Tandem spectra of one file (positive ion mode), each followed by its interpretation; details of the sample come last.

MsmsSpectrum(id=1, precMz=291.1957, charge="1+", peaks={71.0494: (46, "C4H7O+"), 81.0701: (89, "C6H9+"), 93.0700: (79, "C7H9+"), 95.0492: (46, "C6H7O+"), 95.0856: (90, "C7H11+"), 99.0441: (88, "C5H7O2+"), 101.0599: (78, "C5H9O2+"), 105.0701: (58, "C8H9+"), 107.0857: (76, "C8H11+"), 109.0650: (81, "C7H9O+"), 109.1013: (63, "C8H13+"), 111.0806: (55, "C7H11O+"), 119.0858: (71, "C9H11+"), 121.1014: (51, "C9H13+"), 123.0807: (63, "C8H11O+"), 125.0963: (46, "C8H13O+"), 131.0858: (59, "C10H11+"), 133.1015: (64, "C10H13+"), 135.0807: (82, "C9H11O+"), 145.1014: (48, "C11H13+"), 147.1172: (56, "C11H15+"), 149.0962: (65, "C10H13O+"), 151.1119: (47, "C10H15O+"), 166.0865: 100, 169.0858: (48, "C9H13O3+"), 273.1850: (58, "C18H25O2+ (H2O lost)"), 275.2006: 58, 291.1947: (66, "precursor")})
-> The ion is C18H27O3+. Elutes at 3.4 min.

MsmsSpectrum(id=2, precMz=472.2444, charge="1+", peaks={120.0809: 2, 124.0760: (6, "C7H10NO+"), 168.0657: (6, "C8H10NO3+"), 168.1021: 3, 180.1022: (100, "C10H14NO2+"), 181.1056: 11, 303.1705: (19, "C17H23N2O3+"), 304.1738: 4, 347.1603: (21, "C18H23N2O5+"), 348.1636: 5})
-> Ion formula probably C25H34N3O6+. A better scan would help confirm this. Elutes at 3.4 min.

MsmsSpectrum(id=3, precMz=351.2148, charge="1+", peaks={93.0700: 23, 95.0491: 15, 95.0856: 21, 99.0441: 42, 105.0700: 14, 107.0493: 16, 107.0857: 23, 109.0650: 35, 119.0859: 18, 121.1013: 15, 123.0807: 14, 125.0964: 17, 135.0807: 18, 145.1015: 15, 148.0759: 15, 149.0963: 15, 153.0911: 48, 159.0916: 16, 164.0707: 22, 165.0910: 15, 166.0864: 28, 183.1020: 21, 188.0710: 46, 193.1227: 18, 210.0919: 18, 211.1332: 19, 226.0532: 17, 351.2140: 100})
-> By mass alone: 159.0916 C10H11N2+, 149.0963 C10H13O+, 145.1015 C11H13+, 135.0807 C9H11O+, 125.0964 C8H13O+, 123.0807 C8H11O+, 121.1013 C9H13+, 119.0859 C9H11+, 109.0650 C7H9O+, 107.0857 C8H11+, 107.0493 C7H7O+, 105.0700 C8H9+, 99.0441 C5H7O2+, 95.0856 C7H11+, 95.0491 C6H7O+, 93.0700 C7H9+. Commonly read as 159.0916 (tryptophan immonium), though other structures fit. Elutes at 3.4 min.

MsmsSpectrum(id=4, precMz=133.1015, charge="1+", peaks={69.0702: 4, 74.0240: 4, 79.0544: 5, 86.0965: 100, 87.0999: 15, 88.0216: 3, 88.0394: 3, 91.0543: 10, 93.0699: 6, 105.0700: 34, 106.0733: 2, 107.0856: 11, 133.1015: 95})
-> Precursor loses C2H4 to 105.0700. By mass alone: 107.0856 C8H11+, 105.0700 C8H9+, 93.0699 C7H9+, 91.0543 C7H7+. Elutes at 3.4 min.

MsmsSpectrum(id=5, precMz=412.2364, charge="1+", peaks={67.0546: (44, "C5H7+"), 81.0701: (73, "C6H9+"), 83.0857: (22, "C6H11+"), 93.0700: (24, "C7H9+"), 95.0493: (22, "C6H7O+"), 95.0856: (70, "C7H11+"), 97.1014: (28, "C7H13+"), 99.0442: (24, "C5H7O2+"), 99.0805: (28, "C6H11O+"), 107.0857: (36, "C8H11+"), 109.1014: (37, "C8H13+"), 119.0857: (25, "C9H11+"), 121.1014: (27, "C9H13+"), 123.0807: (28, "C8H11O+"), 125.0964: (79, "C8H13O+"), 127.0757: (28, "C7H11O2+"), 133.1015: (28, "C10H13+"), 135.1172: (22, "C10H15+"), 137.1328: (22, "C10H17+"), 147.1172: (23, "C11H15+"), 151.1120: (23, "C10H15O+"), 161.1325: (25, "C12H17+"), 163.1118: (24, "C11H15O+"), 189.1126: (52, "C9H17O4+"), 277.2164: 100, 278.2190: 22, 279.2321: 100, 295.2270: 28})
-> C18H38NO7S+; most likely C18H34O7S as [M+NH4]+. No structure assigned. Elutes at 3.4 min.

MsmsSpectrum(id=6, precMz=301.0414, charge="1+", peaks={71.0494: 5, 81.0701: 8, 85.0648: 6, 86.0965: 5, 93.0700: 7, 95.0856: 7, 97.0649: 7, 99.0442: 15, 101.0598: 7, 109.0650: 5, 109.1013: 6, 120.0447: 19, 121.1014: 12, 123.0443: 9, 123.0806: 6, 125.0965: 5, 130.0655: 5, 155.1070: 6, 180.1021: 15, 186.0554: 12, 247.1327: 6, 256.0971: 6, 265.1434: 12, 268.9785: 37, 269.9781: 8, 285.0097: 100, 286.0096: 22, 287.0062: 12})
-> Reads as siloxane background ion. Elutes at 3.5 min.

MsmsSpectrum(id=7, precMz=254.1387, charge="1+", peaks={69.0703: (11, "C5H9+"), 81.0700: (19, "C6H9+"), 85.0649: (9, "C5H9O+"), 93.0699: (13, "C7H9+"), 95.0856: (18, "C7H11+"), 97.0649: (15, "C6H9O+"), 99.0805: (13, "C6H11O+"), 107.0856: (19, "C8H11+"), 109.0649: (10, "C7H9O+"), 109.1013: (11, "C8H13+"), 111.0806: (9, "C7H11O+"), 112.0758: 100, 121.1015: (10, "C9H13+"), 123.0807: (12, "C8H11O+"), 125.0600: (70, "C7H9O2+"), 133.1014: (8, "C10H13+"), 135.0807: (8, "C9H11O+"), 149.0964: (9, "C10H13O+"), 151.1118: (8, "C10H15O+"), 167.0857: 64, 173.1328: 9, 179.1069: (10, "C11H15O2+ (C2H5NO2 lost)"), 191.1069: (13, "C12H15O2+ (CH5NO2 lost)"), 191.1434: 11, 219.1016: (15, "C13H15O3+ (H2O + NH3 lost)"), 219.1380: 10, 237.1484: 14, 254.1387: (10, "precursor")})
-> The ion is C13H20NO4+. A better scan would help confirm this. Elutes at 3.5 min.

MsmsSpectrum(id=8, precMz=360.2377, charge="1+", peaks={55.0547: (22, "C4H7+"), 59.0496: (50, "C3H7O+"), 71.0494: (29, "C4H7O+"), 81.0701: (27, "C6H9+"), 83.0493: (39, "C5H7O+"), 85.0285: (53, "C4H5O2+"), 85.0649: (27, "C5H9O+"), 93.0700: (25, "C7H9+"), 95.0856: (33, "C7H11+"), 99.0441: (61, "C5H7O2+"), 101.0598: (56, "C5H9O2+"), 107.0856: (36, "C8H11+"), 109.1014: (31, "C8H13+"), 119.0858: (21, "C9H11+"), 123.0807: (39, "C8H11O+"), 125.0964: (44, "C8H13O+"), 127.1120: (23, "C8H15O+"), 137.0963: (22, "C9H13O+"), 143.1070: (31, "C8H15O2+"), 151.1120: (25, "C10H15O+"), 153.0913: (21, "C9H13O2+"), 209.1541: (33, "C13H21O2+"), 234.1124: 24, 236.1282: 100, 289.1798: (22, "C18H25O3+ (H9NO3 lost)"), 291.1960: 23, 307.1909: (26, "C18H27O4+ (2 H2O + NH3 lost)"), 325.2010: (22, "C18H29O5+ (H2O + NH3 lost)")})
-> C18H34NO6+; most likely C18H30O6 as [M+NH4]+. No structure assigned. Elutes at 3.5 min.

MsmsSpectrum(id=9, precMz=265.1071, charge="1+", peaks={71.0494: (10, "C4H7O+"), 81.0700: (10, "C6H9+"), 93.0700: (12, "C7H9+"), 95.0492: (11, "C6H7O+"), 95.0855: (12, "C7H11+"), 99.0441: (20, "C5H7O2+"), 105.0700: (11, "C8H9+"), 109.0652: (12, "C7H9O+"), 117.0701: (16, "C9H9+"), 121.1013: (14, "C9H13+"), 123.0807: (12, "C8H11O+"), 145.0651: (56, "C10H9O+"), 149.0965: (13, "C10H13O+"), 162.0913: 21, 163.1118: (9, "C11H15O+"), 165.0914: (18, "C10H13O2+"), 173.0600: (100, "C11H9O2+ (C3H8O3 lost)"), 174.0633: 12, 183.1020: (40, "C10H15O3+ (C4H2O2 lost)"), 190.0628: (37, "C11H10O3+•"), 191.1071: (11, "C12H15O2+ (C2H2O3 lost)"), 203.0707: (12, "C12H11O3+ (C2H6O2 lost)"), 205.0863: (63, "C12H13O3+ (C2H4O2 lost)"), 206.0815: 14, 207.1020: (17, "C12H15O3+ (C2H2O2 lost)"), 217.0861: (36, "C13H13O3+ (CH4O2 lost)"), 231.1383: 11, 249.1482: 13})
-> C14H17O5+; most likely C14H16O5 as [M+H]+. No structure assigned. Elutes at 3.6 min.

MsmsSpectrum(id=10, precMz=249.1100, charge="1+", peaks={59.0496: (5, "C3H7O+"), 69.0702: (9, "C5H9+"), 81.0700: (10, "C6H9+"), 83.0858: (7, "C6H11+"), 85.0649: (7, "C5H9O+"), 93.0699: (10, "C7H9+"), 95.0856: (9, "C7H11+"), 97.0649: (6, "C6H9O+"), 99.0442: (11, "C5H7O2+"), 104.0530: 9, 105.0699: (6, "C8H9+"), 107.0858: (10, "C8H11+"), 111.0806: (8, "C7H11O+"), 119.0858: (6, "C9H11+"), 121.1016: (8, "C9H13+"), 123.0807: (9, "C8H11O+"), 123.1169: (5, "C9H15+"), 125.0963: (6, "C8H13O+"), 133.1016: (8, "C10H13+"), 135.0807: (7, "C9H11O+"), 135.1172: (8, "C10H15+"), 147.1169: (6, "C11H15+"), 149.0964: (9, "C10H13O+"), 150.0587: 15, 153.1277: (9, "C10H17O+ (C2HNaO3 lost)"), 231.1415: 33, 232.1445: 5, 249.1099: (100, "precursor")})
-> C12H18NaO4+; most likely C12H18O4 as [M+Na]+. No structure assigned. Elutes at 3.6 min.

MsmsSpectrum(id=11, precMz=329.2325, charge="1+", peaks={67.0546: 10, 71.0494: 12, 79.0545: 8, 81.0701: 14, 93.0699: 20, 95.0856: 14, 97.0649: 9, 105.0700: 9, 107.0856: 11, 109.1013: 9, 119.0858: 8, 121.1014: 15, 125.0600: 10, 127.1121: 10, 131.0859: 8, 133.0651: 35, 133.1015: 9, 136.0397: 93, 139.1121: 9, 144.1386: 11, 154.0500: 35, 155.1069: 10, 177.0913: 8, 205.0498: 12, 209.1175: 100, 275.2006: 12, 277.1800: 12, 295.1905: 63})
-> C18H33O5+; most likely C18H32O5 as [M+H]+. No structure assigned. Some main peaks are unassigned, so the spectrum may be mixed. Elutes at 3.6 min.

MsmsSpectrum(id=12, precMz=498.3060, charge="1+", peaks={71.0494: (42, "C4H7O+"), 85.0649: (16, "C5H9O+"), 86.0966: 16, 89.0597: (20, "C4H9O2+"), 93.0700: (17, "C7H9+"), 95.0492: (19, "C6H7O+"), 95.0856: (22, "C7H11+"), 97.0649: (17, "C6H9O+"), 99.0441: (100, "C5H7O2+"), 107.0856: (17, "C8H11+"), 109.0650: (17, "C7H9O+"), 109.1013: (20, "C8H13+"), 119.0858: (21, "C9H11+"), 121.1015: (20, "C9H13+"), 125.0964: (16, "C8H13O+"), 133.1016: (21, "C10H13+"), 139.0758: (38, "C8H11O2+"), 145.1014: (23, "C11H13+"), 149.0964: (18, "C10H13O+"), 157.1013: (15, "C12H13+"), 159.1169: (22, "C12H15+"), 173.0965: (18, "C12H13O+"), 409.2377: (21, "C26H33O4+ (H11NO4 lost)"), 427.2484: (24, "C26H35O5+ (H9NO3 lost)"), 463.2687: (55, "C26H39O7+ (H2O + NH3 lost)"), 464.2717: 18, 481.2796: (96, "C26H41O8+ (NH3 lost)"), 482.2831: 28})
-> C26H44NO8+; most likely C26H40O8 as [M+NH4]+. No structure assigned. Elutes at 3.6 min.

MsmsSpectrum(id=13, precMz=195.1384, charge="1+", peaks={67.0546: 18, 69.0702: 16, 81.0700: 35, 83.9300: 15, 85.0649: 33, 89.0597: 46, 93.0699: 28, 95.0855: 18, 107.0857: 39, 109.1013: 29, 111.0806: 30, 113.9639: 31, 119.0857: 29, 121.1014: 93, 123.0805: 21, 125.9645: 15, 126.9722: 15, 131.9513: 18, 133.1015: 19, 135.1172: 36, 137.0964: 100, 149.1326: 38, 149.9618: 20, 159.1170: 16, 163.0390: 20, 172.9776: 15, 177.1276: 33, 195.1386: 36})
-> Precursor loses H2O to 177.1276, 2 H2O to 159.1170, CH2O2 to 149.1326, C2H4O2 to 135.1172. By mass alone: 149.1326 C11H17+, 137.0964 C9H13O+, 135.1172 C10H15+, 133.1015 C10H13+, 123.0805 C8H11O+, 121.1014 C9H13+, 119.0857 C9H11+, 111.0806 C7H11O+, 109.1013 C8H13+, 107.0857 C8H11+, 95.0855 C7H11+, 93.0699 C7H9+, 89.0597 C4H9O2+, 85.0649 C5H9O+, 81.0700 C6H9+, 69.0702 C5H9+, 67.0546 C5H7+. Commonly read as 89.0597 (polyethylene glycol unit), though other structures fit. Elutes at 3.6 min.

MsmsSpectrum(id=14, precMz=422.2393, charge="1+", peaks={55.0547: (11, "C4H7+"), 69.0702: (13, "C5H9+"), 83.0856: (38, "C6H11+"), 95.0856: (7, "C7H11+"), 97.0649: (8, "C6H9O+"), 97.1013: (14, "C7H13+"), 107.0857: (7, "C8H11+"), 111.0806: (27, "C7H11O+"), 116.0710: 8, 125.0599: (13, "C7H9O2+"), 125.0964: (21, "C8H13O+"), 143.0705: (31, "C7H11O3+"), 157.0860: (22, "C8H13O3+"), 161.0808: (8, "C7H13O4+"), 171.1016: (8, "C9H15O3+"), 175.0967: (41, "C8H15O4+"), 189.1125: (23, "C9H17O4+"), 199.0969: (16, "C10H15O4+"), 213.1124: (100, "C11H17O4+"), 214.1157: 13, 217.1071: (45, "C10H17O5+"), 227.1278: (60, "C12H19O4+"), 228.1313: 8, 231.1228: (48, "C11H19O5+"), 245.1383: (41, "C12H21O5+"), 369.1904: (11, "C19H29O7+ (2 H2O + NH3 lost)"), 387.2014: (57, "C19H31O8+ (H2O + NH3 lost)"), 388.2050: 13})
-> Ion formula probably C19H36NO9+. Elutes at 3.6 min.

MsmsSpectrum(id=15, precMz=278.1750, charge="1+", peaks={69.0702: 3, 86.0965: (100, "C5H12N+ from *N1CCCCC1"), 87.0999: 5, 93.0700: 3, 95.0856: 3, 99.0442: 2, 107.0857: 3, 109.1014: 2, 112.0758: (7, "C6H10NO+ from *C(=O)N1CCCCC1"), 121.1014: 3, 135.1171: 3, 149.0599: (5, "C9H9O2+"), 157.0498: 8, 158.0530: 4, 168.1385: (7, "C10H18NO+ from *CCCCC(=O)N1CCCCC1"), 193.0864: 4, 278.1752: (62, "precursor")})
-> Likely O=C(CCCCc1ccc(O)c(O)c1)N1CCCCC1 (C16H23NO3, [M+H]+). Elutes at 3.7 min.
Candidates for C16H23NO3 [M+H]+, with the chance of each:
  O=C(CCCCc1ccc(O)c(O)c1)N1CCCCC1 77%
  not listed 23%

MsmsSpectrum(id=16, precMz=307.2029, charge="1+", peaks={55.0547: 4, 81.0701: 3, 83.0493: (6, "C5H7O+"), 83.0856: (5, "C6H11+"), 95.0492: 2, 95.0855: 3, 99.0441: 3, 107.0856: 3, 109.0649: 2, 109.1012: 2, 119.0857: 2, 121.1014: 3, 122.0966: (34, "C8H12N+"), 123.0806: 4, 123.0999: 3, 125.0964: 2, 126.0916: (8, "C7H12NO+"), 145.1013: 2, 149.0962: 3, 164.1071: (13, "C10H14NO+"), 182.1179: (100, "C10H16NO2+"), 183.1213: 10, 247.1806: (17, "C15H23N2O+ (C2H4O2 lost)"), 248.1844: 3, 273.1852: 2, 290.2113: 3, 291.1952: 4, 307.2024: (9, "precursor")})
-> Ion formula probably C17H27N2O3+. Elutes at 3.7 min.

MsmsSpectrum(id=17, precMz=427.1945, charge="1+", peaks={59.0496: (5, "C3H7O+"), 71.0495: (3, "C4H7O+"), 81.0337: (4, "C5H5O+"), 81.0701: (4, "C6H9+"), 83.0493: (4, "C5H7O+"), 85.0649: (3, "C5H9O+"), 89.0598: (13, "C4H9O2+"), 93.0699: (4, "C7H9+"), 95.0491: (5, "C6H7O+"), 95.0856: (5, "C7H11+"), 99.0441: (7, "C5H7O2+"), 107.0857: (4, "C8H11+"), 109.0651: (4, "C7H9O+"), 123.0807: (4, "C8H11O+"), 125.0602: (3, "C7H9O2+"), 125.0963: (7, "C8H13O+"), 127.0756: (8, "C7H11O2+"), 133.0861: (7, "C6H13O3+"), 144.0480: 22, 151.0757: (4, "C9H11O2+"), 153.0912: (3, "C9H13O2+"), 183.1021: (3, "C10H15O3+"), 202.0844: 6, 267.1203: (4, "C12H20NaO5+"), 301.1552: 4, 303.1714: 3, 375.2168: 3, 427.1939: (100, "precursor")})
-> C19H32NaO9+; most likely C19H32O9 as [M+Na]+. No structure assigned. A better scan would help confirm this. Elutes at 3.7 min.

MsmsSpectrum(id=18, precMz=229.1436, charge="1+", peaks={67.0546: (8, "C5H7+"), 69.0702: (9, "C5H9+"), 81.0700: (32, "C6H9+"), 86.0602: 10, 91.0543: (10, "C7H7+"), 95.0855: (13, "C7H11+"), 97.0649: (8, "C6H9O+"), 105.0700: (18, "C8H9+"), 107.0856: (9, "C8H11+"), 109.0650: (10, "C7H9O+"), 109.1013: (11, "C8H13+"), 111.0807: (8, "C7H11O+"), 119.0858: (21, "C9H11+"), 121.1014: (31, "C9H13+"), 123.1170: (20, "C9H15+"), 137.0964: (21, "C9H13O+ (C3H8O3 lost)"), 147.1171: (100, "C11H15+ (CH6O4 lost)"), 148.1205: 13, 149.0600: (18, "C9H9O2+ (C3H12O2 lost)"), 149.1327: (17, "C11H17+ (CH4O4 lost)"), 157.1013: (17, "C12H13+ (H8O4 lost)"), 165.1276: (47, "C11H17O+ (CH2O2 + H2O lost)"), 175.1120: (19, "C12H15O+ (3 H2O lost)"), 177.1276: 22, 193.1228: (11, "C12H17O2+ (2 H2O lost)"), 195.1384: 54, 211.1331: (13, "C12H19O3+ (H2O lost)"), 229.1436: (92, "precursor")})
-> Tentatively the lipid FA 12:2;O2 (C12H20O4, [M+H]+). Elutes at 3.7 min.

MsmsSpectrum(id=19, precMz=478.2969, charge="1+", peaks={59.0496: (5, "C3H7O+"), 69.0702: 4, 81.0700: (5, "C6H9+"), 83.0857: (4, "C6H11+"), 86.0966: (8, "C5H12N+"), 95.0492: (5, "C6H7O+"), 95.0855: 4, 97.0650: 4, 99.0442: (5, "C5H7O2+"), 104.1071: (91, "C5H14NO+"), 105.1105: 5, 107.0856: (4, "C8H11+"), 111.0807: (5, "C7H11O+"), 119.0860: (4, "C9H11+"), 123.0807: (5, "C8H11O+"), 125.0965: (7, "C8H13O+"), 130.0654: 4, 148.0760: 4, 166.0865: (6, "C9H12NO2+"), 184.0737: (20, "C9H12O4+•"), 227.1282: (6, "C12H19O4+"), 345.2177: 10, 380.3314: (100, "C27H42N+ (H2O4S lost)"), 381.3347: 32, 382.3475: (14, "C27H44N+ (O4S lost)"), 398.3420: (20, "C27H44NO+ (SO3 lost)"), 399.3461: 7, 478.2985: (38, "precursor")})
-> Ion formula probably C27H44NO4S+. A better scan would help confirm this. Elutes at 3.7 min.

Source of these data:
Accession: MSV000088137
